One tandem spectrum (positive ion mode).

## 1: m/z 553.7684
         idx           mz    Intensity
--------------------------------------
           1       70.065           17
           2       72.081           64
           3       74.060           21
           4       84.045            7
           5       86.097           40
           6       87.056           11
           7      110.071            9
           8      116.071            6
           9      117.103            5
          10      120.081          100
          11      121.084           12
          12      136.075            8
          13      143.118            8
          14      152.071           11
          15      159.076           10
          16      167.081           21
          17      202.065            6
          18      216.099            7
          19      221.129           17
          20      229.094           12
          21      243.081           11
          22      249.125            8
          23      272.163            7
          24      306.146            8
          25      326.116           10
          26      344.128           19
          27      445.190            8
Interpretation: Low-mass fragments fit 167.081 C8H11N2O2+, 159.076 C6H11N2O3+, 152.071 C8H10NO2+, 143.118 C7H15N2O+, 136.075 C8H10NO+, 120.081 C8H10N+, 117.103 C5H13N2O+, 116.071 C5H10NO2+, 110.071 C5H8N3+, 87.056 C3H7N2O+, 86.097 C5H12N+, 74.060 C3H8NO+, 72.081 C4H10N+, 70.065 C4H8N+. No confident formula. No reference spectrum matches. Retention 7.3 min.

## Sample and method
Source: Orbicella faveolata
Acquired on: impact II
Study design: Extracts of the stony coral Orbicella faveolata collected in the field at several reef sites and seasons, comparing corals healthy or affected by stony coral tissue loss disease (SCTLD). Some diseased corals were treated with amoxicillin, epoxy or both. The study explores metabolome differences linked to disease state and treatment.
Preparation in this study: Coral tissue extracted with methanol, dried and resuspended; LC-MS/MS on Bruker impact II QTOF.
Sample: time: Winter; material: coral tissue extract
Project: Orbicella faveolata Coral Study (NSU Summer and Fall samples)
